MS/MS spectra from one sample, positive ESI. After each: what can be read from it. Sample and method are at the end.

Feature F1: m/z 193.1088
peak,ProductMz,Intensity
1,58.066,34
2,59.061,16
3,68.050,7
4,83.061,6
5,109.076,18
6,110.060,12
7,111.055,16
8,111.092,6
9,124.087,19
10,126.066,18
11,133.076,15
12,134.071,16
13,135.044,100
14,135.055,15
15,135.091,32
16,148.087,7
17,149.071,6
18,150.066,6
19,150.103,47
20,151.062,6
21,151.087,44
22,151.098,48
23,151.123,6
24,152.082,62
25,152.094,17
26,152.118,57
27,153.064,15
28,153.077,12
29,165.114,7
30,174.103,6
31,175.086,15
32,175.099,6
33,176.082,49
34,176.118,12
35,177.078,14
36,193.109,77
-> Ion formula probably C9H13N4O+. Another ion of the same compound would help confirm this. (p = 0.78). RT 444 s.
Peak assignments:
  58.066 C3H8N+
  59.061 C2H7N2+
  68.050 C4H6N+
  83.061 C4H7N2+
  109.076 C6H9N2+ (loss of C3H4N2O)
  110.060 C6H8NO+ (loss of C3H5N3)
  111.055 C5H7N2O+ (loss of C4H6N2)
  111.092 C6H11N2+ (loss of C3H2N2O)
  124.087 C6H10N3+ (loss of C3H3NO)
  126.066 C5H8N3O+ (loss of C4H5N)
  133.076 C8H9N2+ (loss of CH4N2O)
  134.071 C7H8N3+ (loss of C2H5NO)
  135.055 C7H7N2O+ (loss of C2H6N2)
  135.091 C8H11N2+ (loss of CH2N2O)
  148.087 C8H10N3+ (loss of CH3NO)
  149.071 C8H9N2O+ (loss of CH4N2)
  150.066 C7H8N3O+ (loss of C2H5N)
  150.103 C8H12N3+ (loss of HNCO)
  151.062 C6H7N4O+ (loss of C3H6)
  151.087 C8H11N2O+ (loss of CH2N2)
  151.098 C7H11N4+ (loss of C2H2O)
  152.082 C7H10N3O+ (loss of C2H3N)
  152.094 C8H12N2O+•
  153.077 C6H9N4O+ (loss of C3H4)
  165.114 C8H13N4+ (loss of CO)
  176.082 C9H10N3O+ (loss of NH3)
  177.078 C8H9N4O+ (loss of CH4)
  193.109 C9H13N4O+ precursor

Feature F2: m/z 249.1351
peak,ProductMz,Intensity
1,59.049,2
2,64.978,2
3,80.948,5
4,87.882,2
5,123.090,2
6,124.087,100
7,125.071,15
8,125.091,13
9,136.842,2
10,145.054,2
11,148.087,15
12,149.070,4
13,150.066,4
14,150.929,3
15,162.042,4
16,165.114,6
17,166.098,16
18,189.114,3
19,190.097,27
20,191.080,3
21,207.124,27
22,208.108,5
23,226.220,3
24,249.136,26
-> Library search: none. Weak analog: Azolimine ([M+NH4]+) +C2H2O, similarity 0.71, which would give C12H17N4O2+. Tentative formulas, best first: C12H17N4O2+, score 0.42. Losses from the precursor: C2H2O to 207.124. RT 444 s.

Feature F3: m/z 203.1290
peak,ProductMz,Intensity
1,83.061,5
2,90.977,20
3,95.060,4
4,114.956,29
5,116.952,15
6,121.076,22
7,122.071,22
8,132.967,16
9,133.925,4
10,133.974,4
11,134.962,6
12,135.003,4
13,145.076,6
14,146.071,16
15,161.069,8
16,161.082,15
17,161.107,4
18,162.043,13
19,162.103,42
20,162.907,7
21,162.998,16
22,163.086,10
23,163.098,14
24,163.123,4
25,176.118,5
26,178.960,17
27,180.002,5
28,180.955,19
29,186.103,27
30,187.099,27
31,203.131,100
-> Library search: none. No formula scored well. Losses from the precursor: NH3 to 186.103, HCN to 176.118, C3H6 to 161.082. Small ions: 161.107 C10H13N2+, 145.076 C9H9N2+, 121.076 C7H9N2+, 95.060 C5H7N2+, 83.061 C4H7N2+. RT 445 s.

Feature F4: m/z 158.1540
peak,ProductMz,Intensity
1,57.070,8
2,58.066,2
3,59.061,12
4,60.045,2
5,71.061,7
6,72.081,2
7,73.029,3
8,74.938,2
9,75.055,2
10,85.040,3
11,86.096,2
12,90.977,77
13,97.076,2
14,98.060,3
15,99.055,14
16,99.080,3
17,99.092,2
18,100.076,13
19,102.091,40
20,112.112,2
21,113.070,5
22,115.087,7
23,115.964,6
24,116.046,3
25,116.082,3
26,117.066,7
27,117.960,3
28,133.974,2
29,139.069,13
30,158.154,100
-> C9H20NO+; most likely C9H19NO as [M+H]+. No structure assigned. RT 439 s.

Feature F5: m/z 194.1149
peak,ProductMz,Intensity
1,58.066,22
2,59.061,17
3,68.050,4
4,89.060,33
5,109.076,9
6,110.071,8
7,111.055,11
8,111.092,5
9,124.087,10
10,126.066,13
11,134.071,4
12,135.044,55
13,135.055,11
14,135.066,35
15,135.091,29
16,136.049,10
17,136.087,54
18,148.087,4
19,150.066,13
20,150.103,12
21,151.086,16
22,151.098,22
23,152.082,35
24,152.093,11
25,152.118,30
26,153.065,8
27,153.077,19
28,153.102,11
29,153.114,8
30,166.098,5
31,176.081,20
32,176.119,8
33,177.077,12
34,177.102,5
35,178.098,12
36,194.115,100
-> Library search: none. No formula scored well. Small ions: 135.091 C8H11N2+, 89.060 C4H9O2+, 68.050 C4H6N+, 59.061 C2H7N2+, 58.066 C3H8N+. Possible markers: 89.060 (polyethylene glycol unit). RT 442 s.

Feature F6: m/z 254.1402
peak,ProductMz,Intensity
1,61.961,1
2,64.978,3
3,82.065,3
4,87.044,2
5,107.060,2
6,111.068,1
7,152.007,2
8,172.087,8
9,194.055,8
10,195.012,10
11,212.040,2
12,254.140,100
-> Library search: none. No formula scored well. Small ions: 107.060 C6H7N2+, 87.044 C4H7O2+, 82.065 C5H8N+. RT 440 s.

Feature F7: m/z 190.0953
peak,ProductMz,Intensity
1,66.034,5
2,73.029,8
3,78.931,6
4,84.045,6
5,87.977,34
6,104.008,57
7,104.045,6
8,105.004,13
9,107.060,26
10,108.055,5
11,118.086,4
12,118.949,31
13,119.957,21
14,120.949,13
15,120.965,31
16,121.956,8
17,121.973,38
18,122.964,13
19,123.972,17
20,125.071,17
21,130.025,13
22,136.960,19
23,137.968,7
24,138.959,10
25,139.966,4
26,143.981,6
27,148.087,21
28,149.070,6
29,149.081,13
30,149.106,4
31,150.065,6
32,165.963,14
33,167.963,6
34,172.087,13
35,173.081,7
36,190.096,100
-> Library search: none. No formula scored well. Small ions: 118.086 C5H12NO2+, 108.055 C5H6N3+, 107.060 C6H7N2+, 84.045 C4H6NO+, 66.034 C4H4N+. RT 436 s.

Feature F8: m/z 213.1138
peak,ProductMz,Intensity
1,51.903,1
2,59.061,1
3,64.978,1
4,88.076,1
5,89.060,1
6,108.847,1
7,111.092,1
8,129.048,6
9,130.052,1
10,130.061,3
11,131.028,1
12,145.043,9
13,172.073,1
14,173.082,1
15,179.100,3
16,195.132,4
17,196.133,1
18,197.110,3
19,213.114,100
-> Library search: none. No formula scored well. Small ions: 111.092 C6H11N2+, 89.060 C4H9O2+, 59.061 C2H7N2+. RT 446 s.

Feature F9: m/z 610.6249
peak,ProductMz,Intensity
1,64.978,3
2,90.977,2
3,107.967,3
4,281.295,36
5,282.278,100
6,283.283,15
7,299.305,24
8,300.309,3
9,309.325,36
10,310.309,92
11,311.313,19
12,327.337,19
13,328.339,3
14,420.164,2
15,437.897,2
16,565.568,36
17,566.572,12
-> Ion formula probably C38H80N3O2+. Another ion of the same compound would help confirm this. (p = 0.89). RT 445 s.
Peak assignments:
  281.295 C18H37N2+
  282.278 C18H36NO+
  299.305 C18H39N2O+
  309.325 C20H41N2+
  310.309 C20H40NO+
  327.337 C20H43N2O+
  565.568 C36H73N2O2+ (loss of C2H7N)

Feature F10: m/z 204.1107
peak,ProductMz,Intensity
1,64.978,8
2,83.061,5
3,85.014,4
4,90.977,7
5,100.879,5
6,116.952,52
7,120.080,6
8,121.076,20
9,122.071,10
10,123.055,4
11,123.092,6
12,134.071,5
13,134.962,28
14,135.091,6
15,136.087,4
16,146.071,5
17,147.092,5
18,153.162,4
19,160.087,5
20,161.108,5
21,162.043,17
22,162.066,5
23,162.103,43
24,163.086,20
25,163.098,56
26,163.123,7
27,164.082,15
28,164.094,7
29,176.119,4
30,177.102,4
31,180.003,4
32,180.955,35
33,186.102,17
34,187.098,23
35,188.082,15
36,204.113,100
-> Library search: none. No formula scored well. Small ions: 160.087 C9H10N3+, 135.091 C8H11N2+, 123.092 C7H11N2+, 121.076 C7H9N2+, 120.080 C8H10N+, 83.061 C4H7N2+. RT 436 s.

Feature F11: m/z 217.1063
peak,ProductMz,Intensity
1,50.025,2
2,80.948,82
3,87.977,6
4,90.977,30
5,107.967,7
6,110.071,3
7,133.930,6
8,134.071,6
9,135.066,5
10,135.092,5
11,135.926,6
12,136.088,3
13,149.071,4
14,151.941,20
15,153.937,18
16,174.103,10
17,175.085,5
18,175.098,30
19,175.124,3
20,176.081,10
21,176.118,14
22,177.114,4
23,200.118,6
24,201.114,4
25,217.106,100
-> Ion formula probably C9H14N4NaO+. Another ion of the same compound would help confirm this. RT 443 s.

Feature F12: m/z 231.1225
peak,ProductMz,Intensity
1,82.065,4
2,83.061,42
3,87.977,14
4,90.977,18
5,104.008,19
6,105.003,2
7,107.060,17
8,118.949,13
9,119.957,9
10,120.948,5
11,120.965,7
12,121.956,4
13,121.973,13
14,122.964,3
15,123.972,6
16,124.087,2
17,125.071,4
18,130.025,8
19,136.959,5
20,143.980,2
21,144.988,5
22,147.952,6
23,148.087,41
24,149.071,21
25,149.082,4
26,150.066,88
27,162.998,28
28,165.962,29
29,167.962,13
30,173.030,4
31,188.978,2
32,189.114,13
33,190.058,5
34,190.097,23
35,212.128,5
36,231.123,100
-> Ion formula probably C12H15N4O+. The call may need more than this one scan. (p = 0.77). RT 445 s.
Peak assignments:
  82.065 C5H8N+
  83.061 C4H7N2+
  107.060 C6H7N2+
  125.071 C6H9N2O+
  148.087 C8H10N3+ (loss of C4H5NO)
  149.071 C8H9N2O+ (loss of C4H6N2)
  149.082 C7H9N4+ (loss of C5H6O)
  150.066 C7H8N3O+ (loss of C5H7N)
  189.114 C10H13N4+ (loss of C2H2O)
  190.097 C10H12N3O+ (loss of C2H3N)
  231.123 C12H15N4O+ precursor

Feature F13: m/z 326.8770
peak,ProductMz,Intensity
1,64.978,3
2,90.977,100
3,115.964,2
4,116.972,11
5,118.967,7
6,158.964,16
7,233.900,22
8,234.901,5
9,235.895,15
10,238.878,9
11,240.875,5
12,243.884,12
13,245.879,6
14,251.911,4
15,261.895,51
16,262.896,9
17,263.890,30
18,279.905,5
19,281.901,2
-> Likely inorganic or metal-containing ion. (p = 0.80). RT 441 s.

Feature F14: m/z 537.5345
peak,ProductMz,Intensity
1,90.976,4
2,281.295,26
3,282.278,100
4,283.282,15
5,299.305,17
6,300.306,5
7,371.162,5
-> [M+H]+ of C34H68N2O2; a weak lead is N-[2-(hexadecanoylamino)ethyl]hexadecanamide, CCCCCCCCCCCCCCCC(=O)NCCNC(=O)CCCCCCCCCCCCCCC or something close to it. Class: Fatty Acyls. (p = 0.68). RT 441 s.
Peak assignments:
  281.295 C18H37N2+
  282.278 C18H36NO+
  299.305 C18H39N2O+
Structure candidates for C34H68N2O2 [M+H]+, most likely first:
  0.68 N-[2-(hexadecanoylamino)ethyl]hexadecanamide, CCCCCCCCCCCCCCCC(=O)NCCNC(=O)CCCCCCCCCCCCCCC
  0.32 something else

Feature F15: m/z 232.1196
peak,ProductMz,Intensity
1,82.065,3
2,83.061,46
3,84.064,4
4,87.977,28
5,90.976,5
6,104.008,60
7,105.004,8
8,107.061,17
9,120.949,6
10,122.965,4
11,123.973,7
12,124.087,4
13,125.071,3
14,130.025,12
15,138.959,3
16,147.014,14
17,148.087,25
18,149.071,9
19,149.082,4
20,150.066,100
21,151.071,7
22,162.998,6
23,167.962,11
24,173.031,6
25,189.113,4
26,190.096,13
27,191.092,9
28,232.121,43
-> C11H14N5O+; most likely C11H13N5O as [M+H]+. No structure assigned. A better scan would help confirm this. (p = 0.78). RT 437 s.
Peak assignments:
  83.061 C4H7N2+
  107.061 C6H7N2+
  148.087 C8H10N3+ (loss of C3H4N2O)
  149.071 C8H9N2O+ (loss of C3H5N3)
  150.066 C7H8N3O+ (loss of C4H6N2)
  190.096 C10H12N3O+ (loss of CH2N2)
  191.092 C9H11N4O+ (loss of C2H3N)
  232.121 C11H14N5O+ precursor

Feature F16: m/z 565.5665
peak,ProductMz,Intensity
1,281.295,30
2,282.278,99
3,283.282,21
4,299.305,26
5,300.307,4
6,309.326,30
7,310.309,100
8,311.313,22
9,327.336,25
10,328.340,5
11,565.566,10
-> [M+H]+ of C36H72N2O2; probably N-[2-(hexadecanoylamino)ethyl]octadecanamide, CCCCCCCCCCCCCCCCCC(=O)NCCNC(=O)CCCCCCCCCCCCCCC or a near isomer. Class: Fatty Acyls. (p = 0.73). RT 444 s.
Peak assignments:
  281.295 C18H37N2+
  282.278 C18H36NO+
  299.305 C18H39N2O+
  309.326 C20H41N2+
  310.309 C20H40NO+
  327.336 C20H43N2O+
  565.566 C36H73N2O2+ precursor
Structure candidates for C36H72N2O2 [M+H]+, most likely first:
  0.73 N-[2-(hexadecanoylamino)ethyl]octadecanamide, CCCCCCCCCCCCCCCCCC(=O)NCCNC(=O)CCCCCCCCCCCCCCC
  0.27 something else

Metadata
Mass spectrometer: Q Exactive
Run type: blank
Project: ONR MouseStudy
MassIVE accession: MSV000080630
